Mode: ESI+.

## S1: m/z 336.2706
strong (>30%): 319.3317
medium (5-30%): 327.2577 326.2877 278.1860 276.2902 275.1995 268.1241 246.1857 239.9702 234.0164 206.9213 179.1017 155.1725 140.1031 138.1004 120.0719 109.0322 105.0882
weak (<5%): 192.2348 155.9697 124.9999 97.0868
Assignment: The ion is C24H34N+. A better scan would help confirm this. Much of the strong signal is not assigned to this ion. Observed at 811 s.

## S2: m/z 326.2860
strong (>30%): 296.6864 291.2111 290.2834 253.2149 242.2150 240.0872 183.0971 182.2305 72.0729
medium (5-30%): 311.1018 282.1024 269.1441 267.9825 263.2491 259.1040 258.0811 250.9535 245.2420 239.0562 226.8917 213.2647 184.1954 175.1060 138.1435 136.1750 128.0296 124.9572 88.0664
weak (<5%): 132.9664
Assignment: Ion formula probably C23H36N+. A better scan would help confirm this. Much of the strong signal is not assigned to this ion. Observed at 813 s.

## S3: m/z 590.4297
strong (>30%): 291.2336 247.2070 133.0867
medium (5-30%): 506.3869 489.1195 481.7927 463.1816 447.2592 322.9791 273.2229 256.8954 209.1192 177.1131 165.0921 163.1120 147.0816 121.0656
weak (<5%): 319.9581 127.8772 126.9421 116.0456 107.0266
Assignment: Tentatively CCCCCCCCCc1ccc(OCCOCCOCCOCCOCCOCCOCCOCCO)cc1 or a related isomer (C31H56O9, [M+NH4]+). Confidence 0.52. Observed at 814 s.
Fragment ions: 121.0656 C8H9O+; 147.0816 C10H11O+; 163.1120 C11H15O+; 165.0921 C10H13O2+; 209.1192 C12H17O3+; 247.2070 C17H27O+; 273.2229 C19H29O+; 291.2336 C19H31O2+; 506.3869 C30H52NO5+ (CH8O4 lost)
Structure candidates for C31H56O9 [M+NH4]+, most likely first: 0.33 CCCCCCCCCc1ccc(OCCOCCOCCOCCOCCOCCOCCOCCO)cc1; 0.04 CCC(C)CCC(CC)c1ccc(OCCOCCOCCOCCOCCOCCOCCOCCO)cc1; 0.04 CCCCCCC(C)(C)c1ccc(OCCOCCOCCOCCOCCOCCOCCOCCO)cc1; 0.03 CCCCC(CCCC)c1ccc(OCCOCCOCCOCCOCCOCCOCCOCCO)cc1; 0.56 none of these

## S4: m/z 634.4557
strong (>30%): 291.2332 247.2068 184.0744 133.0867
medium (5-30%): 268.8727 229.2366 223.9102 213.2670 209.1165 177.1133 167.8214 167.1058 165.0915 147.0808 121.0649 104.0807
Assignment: Small ions: 147.0808 C10H11O+, 133.0867 C6H13O3+. Commonly read as 133.0867 (polyethylene glycol unit), though other structures fit. No formula scored well. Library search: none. Observed at 814 s.

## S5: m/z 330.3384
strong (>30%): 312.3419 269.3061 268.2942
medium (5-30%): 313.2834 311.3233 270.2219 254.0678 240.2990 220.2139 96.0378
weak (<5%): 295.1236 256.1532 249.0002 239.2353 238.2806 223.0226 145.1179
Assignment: Ion formula probably C20H44NO2+. Much of the strong signal is not assigned to this ion. Observed at 816 s.

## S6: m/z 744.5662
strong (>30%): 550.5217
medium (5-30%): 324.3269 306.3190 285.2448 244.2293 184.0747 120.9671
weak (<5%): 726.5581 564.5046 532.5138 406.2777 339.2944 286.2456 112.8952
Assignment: Likely formula C41H77NO10 ([M+H]+, ion C41H78NO10+). Likely class: Sphingolipids. Confidence 0.89. Observed at 816 s.
Fragment ions: 244.2293 C14H30NO2+; 285.2448 C17H33O3+; 324.3269 C21H42NO+; 550.5217 C35H68NO3+; 726.5581 C41H76NO9+ (H2O lost)
Structure candidates for C41H77NO10 [M+H]+, most likely first: 0.50 CCCCCCCCCCCCC(O)C(=O)NC(COC1OC(C(=O)O)C(O)C(O)C1O)C(O)CCCCCCCCCC1CC1CCCCCC; 0.50 none of these

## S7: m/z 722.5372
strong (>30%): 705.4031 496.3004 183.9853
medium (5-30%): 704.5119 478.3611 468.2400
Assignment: Ion formula probably C38H77NO9P+. A better scan would help confirm this. Observed at 826 s.

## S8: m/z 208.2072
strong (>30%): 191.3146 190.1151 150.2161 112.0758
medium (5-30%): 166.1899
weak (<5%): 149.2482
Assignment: Ion formula probably C14H26N+. Much of the strong signal is not assigned to this ion. Observed at 827 s.

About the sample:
Source: Homo sapiens
MS platform: LTQ Orbitrap Velos
Treatment: GFP plasmid
Material: cells
Strain: HEK293T
Time: 48 h
Title: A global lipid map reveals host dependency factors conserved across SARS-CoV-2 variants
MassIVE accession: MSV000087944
